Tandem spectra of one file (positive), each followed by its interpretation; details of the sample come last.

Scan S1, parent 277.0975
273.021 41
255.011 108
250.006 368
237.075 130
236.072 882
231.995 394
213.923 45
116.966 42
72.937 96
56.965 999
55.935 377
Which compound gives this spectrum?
Likely calcium adduct ion: CaC14H18N2Na+. Observed at 0.4 min.

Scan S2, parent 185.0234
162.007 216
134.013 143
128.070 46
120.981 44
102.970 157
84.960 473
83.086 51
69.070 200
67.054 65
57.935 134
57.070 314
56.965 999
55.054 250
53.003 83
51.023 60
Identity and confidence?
Unassigned. Observed at 1.4 min.

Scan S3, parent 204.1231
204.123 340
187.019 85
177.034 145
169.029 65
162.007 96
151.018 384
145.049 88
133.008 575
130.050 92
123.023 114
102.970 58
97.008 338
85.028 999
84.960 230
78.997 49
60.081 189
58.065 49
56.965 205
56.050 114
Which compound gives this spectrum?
Composition C9H18NO4+; not identified further. Much of the strong signal is not assigned to this ion. Observed at 1.5 min.

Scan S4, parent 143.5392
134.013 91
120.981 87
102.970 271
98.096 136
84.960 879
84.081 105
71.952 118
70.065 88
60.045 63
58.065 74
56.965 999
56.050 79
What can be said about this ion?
Unknown. Observed at 1.5 min.

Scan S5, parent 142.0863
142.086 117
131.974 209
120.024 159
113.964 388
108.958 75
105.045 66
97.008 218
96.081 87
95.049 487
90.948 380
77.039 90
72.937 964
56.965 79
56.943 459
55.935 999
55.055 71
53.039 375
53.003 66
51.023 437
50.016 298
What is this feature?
Composition C7H12NO2+; not identified further. Much of the strong signal is not assigned to this ion. Observed at 1.6 min.

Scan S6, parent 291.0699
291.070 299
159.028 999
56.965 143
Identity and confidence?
[M+Na]+ of C10H12N4O5, probably Inosine, O=c1nc[nH]c2c1ncn2C1OC(CO)C(O)C1O. Likely class: Purine nucleosides. Observed at 2.1 min.
Possible structures for C10H12N4O5 [M+Na]+ (probability): Inosine, O=c1nc[nH]c2c1ncn2C1OC(CO)C(O)C1O (0.83); not listed (0.17)
Annotated peaks: 159.028 = C5H4N4NaO+; 291.070 = C10H12N4NaO5+ precursor

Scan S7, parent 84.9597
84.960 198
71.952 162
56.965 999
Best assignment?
Likely inorganic or metal-containing ion. Observed at 4.6 min.

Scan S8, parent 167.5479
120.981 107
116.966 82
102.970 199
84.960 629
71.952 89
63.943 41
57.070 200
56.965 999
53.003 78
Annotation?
Likely inorganic or metal-containing ion. Observed at 4.7 min.

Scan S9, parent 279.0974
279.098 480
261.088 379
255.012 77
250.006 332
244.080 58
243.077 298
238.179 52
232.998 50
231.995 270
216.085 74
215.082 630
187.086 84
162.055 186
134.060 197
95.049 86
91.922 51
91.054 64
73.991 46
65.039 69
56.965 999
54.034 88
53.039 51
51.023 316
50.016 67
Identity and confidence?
Losses from the precursor: H2O to 261.088, 2 H2O to 243.077, CH2O2 + H2O to 215.082. Small ions: 95.049 C6H7O+, 91.054 C7H7+, 65.039 C5H5+, 54.034 C3H4N+, 53.039 C4H5+, 51.023 C4H3+. Observed at 5.2 min.

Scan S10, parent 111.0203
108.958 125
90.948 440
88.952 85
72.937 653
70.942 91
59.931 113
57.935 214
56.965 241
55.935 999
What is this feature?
Likely inorganic or metal-containing ion. Observed at 6.9 min.

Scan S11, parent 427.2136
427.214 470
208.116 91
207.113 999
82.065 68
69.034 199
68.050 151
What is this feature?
[M+H]+ of C23H27FN4O3, probably Paliperidone, Cc1nc2n(c(=O)c1CCN1CCC(c3noc4cc(F)ccc34)CC1)CCCC2O. Observed at 6.9 min.
Possible structures for C23H27FN4O3 [M+H]+ (probability): Paliperidone, Cc1nc2n(c(=O)c1CCN1CCC(c3noc4cc(F)ccc34)CC1)CCCC2O (0.81); 7-Hydroxyrisperidone, Cc1nc2n(c(=O)c1CCN1CCC(c3noc4cc(F)ccc34)CC1)CC(O)CC2 (0.12); not listed (0.07)
Annotated peaks: 68.050 = C4H6N+; 69.034 = C4H5O+; 82.065 = C5H8N+; 207.113 = C11H15N2O2+; 427.214 = C23H28FN4O3+ precursor

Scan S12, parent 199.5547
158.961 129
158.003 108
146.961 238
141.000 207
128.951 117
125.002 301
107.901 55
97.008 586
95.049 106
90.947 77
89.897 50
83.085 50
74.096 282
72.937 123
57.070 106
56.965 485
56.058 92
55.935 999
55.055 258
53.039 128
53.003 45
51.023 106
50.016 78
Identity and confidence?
No confident match or formula. Observed at 7.0 min.

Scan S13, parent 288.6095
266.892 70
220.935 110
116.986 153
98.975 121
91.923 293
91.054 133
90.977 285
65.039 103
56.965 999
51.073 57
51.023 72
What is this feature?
Likely inorganic or metal-containing ion. Observed at 7.2 min.

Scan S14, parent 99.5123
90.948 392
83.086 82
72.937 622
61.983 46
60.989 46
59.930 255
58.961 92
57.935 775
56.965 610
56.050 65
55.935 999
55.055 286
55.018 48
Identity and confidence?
Unknown. Observed at 8.7 min.

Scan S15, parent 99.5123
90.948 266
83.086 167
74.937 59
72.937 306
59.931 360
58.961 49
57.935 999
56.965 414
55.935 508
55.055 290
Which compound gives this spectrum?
No confident match or formula. Observed at 9.8 min.

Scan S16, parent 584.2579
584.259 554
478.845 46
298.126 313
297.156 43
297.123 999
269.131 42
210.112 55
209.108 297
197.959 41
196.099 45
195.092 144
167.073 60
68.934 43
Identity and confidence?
Likely formula C33H34N4O6 ([M+H]+, ion C33H35N4O6+). What was isolated is the M+1 isotope of that ion. Observed at 9.9 min.

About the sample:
Source: Homo sapiens
Instrument: Q Exactive
This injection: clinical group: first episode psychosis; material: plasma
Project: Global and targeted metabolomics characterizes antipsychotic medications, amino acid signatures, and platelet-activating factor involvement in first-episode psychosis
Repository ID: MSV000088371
